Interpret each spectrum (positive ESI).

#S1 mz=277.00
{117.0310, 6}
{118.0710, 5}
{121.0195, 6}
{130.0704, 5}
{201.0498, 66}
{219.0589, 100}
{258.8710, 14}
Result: Likely inorganic or metal-containing ion. This scan alone may not settle the call. Observed at 7.7 min.

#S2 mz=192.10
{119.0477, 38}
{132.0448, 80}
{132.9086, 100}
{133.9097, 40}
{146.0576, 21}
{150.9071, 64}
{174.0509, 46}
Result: Likely inorganic or metal-containing ion. This scan alone may not settle the call. Observed at 7.7 min.

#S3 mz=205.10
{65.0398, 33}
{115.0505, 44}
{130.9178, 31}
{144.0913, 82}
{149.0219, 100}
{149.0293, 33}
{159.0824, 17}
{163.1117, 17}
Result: Likely inorganic or metal-containing ion. This scan alone may not settle the call. Observed at 7.7 min.

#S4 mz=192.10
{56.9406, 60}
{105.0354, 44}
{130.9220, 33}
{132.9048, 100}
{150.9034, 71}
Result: Likely inorganic or metal-containing ion. This scan alone may not settle the call. Observed at 7.7 min.

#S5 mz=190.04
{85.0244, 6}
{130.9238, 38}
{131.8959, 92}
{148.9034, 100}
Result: Likely inorganic or metal-containing ion. This scan alone may not settle the call. Observed at 7.7 min.

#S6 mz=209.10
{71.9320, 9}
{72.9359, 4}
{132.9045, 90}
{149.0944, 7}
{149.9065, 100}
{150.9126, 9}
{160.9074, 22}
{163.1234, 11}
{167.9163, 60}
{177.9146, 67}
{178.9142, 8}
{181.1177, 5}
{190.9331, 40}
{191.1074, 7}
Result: Likely inorganic or metal-containing ion. Observed at 7.7 min.

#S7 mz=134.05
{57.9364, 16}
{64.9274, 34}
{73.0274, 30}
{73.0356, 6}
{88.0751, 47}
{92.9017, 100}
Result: Likely inorganic or metal-containing ion. This scan alone may not settle the call. Observed at 7.7 min.

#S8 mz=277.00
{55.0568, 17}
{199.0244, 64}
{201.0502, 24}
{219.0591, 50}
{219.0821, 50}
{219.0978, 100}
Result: Likely inorganic or metal-containing ion. This scan alone may not settle the call. Observed at 7.7 min.

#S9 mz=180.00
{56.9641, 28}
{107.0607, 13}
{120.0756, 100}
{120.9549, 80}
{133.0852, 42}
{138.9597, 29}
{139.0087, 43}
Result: Likely inorganic or metal-containing ion. This scan alone may not settle the call. Observed at 7.7 min.

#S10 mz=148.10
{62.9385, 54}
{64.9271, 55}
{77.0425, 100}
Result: Likely inorganic or metal-containing ion. This scan alone may not settle the call. Observed at 7.7 min.

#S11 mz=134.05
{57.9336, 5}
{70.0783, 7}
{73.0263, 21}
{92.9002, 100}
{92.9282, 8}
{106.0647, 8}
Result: Likely inorganic or metal-containing ion. Observed at 7.7 min.

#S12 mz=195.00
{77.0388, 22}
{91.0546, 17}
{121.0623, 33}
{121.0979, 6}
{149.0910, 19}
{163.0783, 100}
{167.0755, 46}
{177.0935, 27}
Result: Not annotated. Observed at 7.7 min.

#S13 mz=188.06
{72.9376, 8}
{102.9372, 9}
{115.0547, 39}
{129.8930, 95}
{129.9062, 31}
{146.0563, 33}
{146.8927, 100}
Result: Likely inorganic or metal-containing ion. This scan alone may not settle the call. Observed at 7.7 min.

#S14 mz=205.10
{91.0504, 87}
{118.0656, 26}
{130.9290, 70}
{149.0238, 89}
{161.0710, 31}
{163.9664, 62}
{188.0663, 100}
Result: Likely inorganic or metal-containing ion. This scan alone may not settle the call. Observed at 7.7 min.

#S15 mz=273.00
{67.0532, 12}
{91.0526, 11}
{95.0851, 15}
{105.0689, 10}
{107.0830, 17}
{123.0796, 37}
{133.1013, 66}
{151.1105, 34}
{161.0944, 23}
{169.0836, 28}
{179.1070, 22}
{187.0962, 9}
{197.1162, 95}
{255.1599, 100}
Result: Unassigned. Observed at 7.7 min.

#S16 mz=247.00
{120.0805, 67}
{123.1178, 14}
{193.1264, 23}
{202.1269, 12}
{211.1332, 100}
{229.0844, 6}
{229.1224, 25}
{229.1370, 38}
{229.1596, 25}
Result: Likely inorganic or metal-containing ion. This scan alone may not settle the call. Observed at 7.7 min.

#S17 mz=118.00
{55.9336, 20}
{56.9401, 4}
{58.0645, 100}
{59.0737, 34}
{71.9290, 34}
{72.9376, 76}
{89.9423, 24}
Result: Likely inorganic or metal-containing ion. Observed at 7.7 min.

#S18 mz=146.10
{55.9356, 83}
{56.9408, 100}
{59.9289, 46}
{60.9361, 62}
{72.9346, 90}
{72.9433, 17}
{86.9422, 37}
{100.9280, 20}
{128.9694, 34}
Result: Likely inorganic or metal-containing ion. Observed at 7.7 min.

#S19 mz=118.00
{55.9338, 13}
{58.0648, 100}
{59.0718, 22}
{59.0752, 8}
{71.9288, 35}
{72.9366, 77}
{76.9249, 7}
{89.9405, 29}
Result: Likely inorganic or metal-containing ion. Observed at 7.7 min.

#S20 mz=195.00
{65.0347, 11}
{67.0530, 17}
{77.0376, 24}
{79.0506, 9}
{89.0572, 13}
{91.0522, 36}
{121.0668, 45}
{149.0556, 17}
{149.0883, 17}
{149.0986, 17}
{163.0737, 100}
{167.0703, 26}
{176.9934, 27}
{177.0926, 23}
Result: Unknown. Observed at 7.7 min.

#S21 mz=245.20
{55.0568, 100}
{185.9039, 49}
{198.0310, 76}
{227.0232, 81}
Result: Likely inorganic or metal-containing ion. This scan alone may not settle the call. Observed at 7.7 min.

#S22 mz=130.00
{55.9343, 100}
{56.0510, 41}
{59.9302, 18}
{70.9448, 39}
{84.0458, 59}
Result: Likely inorganic or metal-containing ion. This scan alone may not settle the call. Observed at 7.7 min.

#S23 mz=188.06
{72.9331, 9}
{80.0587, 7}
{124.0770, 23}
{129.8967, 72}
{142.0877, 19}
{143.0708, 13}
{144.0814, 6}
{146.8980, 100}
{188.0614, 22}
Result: Likely inorganic or metal-containing ion. This scan alone may not settle the call. Observed at 7.7 min.

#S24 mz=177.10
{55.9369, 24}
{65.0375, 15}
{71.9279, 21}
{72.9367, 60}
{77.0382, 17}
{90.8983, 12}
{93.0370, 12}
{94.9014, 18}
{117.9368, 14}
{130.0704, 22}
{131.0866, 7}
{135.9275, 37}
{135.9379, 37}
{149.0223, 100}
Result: Likely inorganic or metal-containing ion. This scan alone may not settle the call. Observed at 7.7 min.

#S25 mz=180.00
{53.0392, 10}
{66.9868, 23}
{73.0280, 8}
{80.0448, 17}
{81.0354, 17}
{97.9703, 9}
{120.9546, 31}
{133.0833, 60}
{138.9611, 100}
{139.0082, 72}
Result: Likely inorganic or metal-containing ion. This scan alone may not settle the call. Observed at 7.7 min.

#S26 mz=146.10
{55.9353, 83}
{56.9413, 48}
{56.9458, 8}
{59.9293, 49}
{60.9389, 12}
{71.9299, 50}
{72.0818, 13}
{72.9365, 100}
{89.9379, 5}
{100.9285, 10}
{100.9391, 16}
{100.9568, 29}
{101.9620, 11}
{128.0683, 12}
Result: Likely inorganic or metal-containing ion. Observed at 7.7 min.

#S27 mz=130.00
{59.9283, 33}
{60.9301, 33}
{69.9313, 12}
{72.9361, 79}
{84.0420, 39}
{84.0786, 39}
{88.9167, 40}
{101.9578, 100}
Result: Likely inorganic or metal-containing ion. This scan alone may not settle the call. Observed at 7.7 min.

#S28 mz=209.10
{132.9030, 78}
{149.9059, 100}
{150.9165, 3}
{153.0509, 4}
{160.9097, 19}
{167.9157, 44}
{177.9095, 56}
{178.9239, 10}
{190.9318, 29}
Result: Likely inorganic or metal-containing ion. Observed at 7.7 min.

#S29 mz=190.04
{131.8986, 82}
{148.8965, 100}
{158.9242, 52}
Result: Likely inorganic or metal-containing ion. This scan alone may not settle the call. Observed at 7.7 min.

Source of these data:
Organism: Mus musculus
Instrument: ABI Sciex 5600 TripleTOF
Sample: genotype: wild type; treatment: none (chow diet); material: serum; chromatography: Reversed phase; ACQUITY UPLC BEH C18 (100 x 2.1mm,1.7um)
Dataset: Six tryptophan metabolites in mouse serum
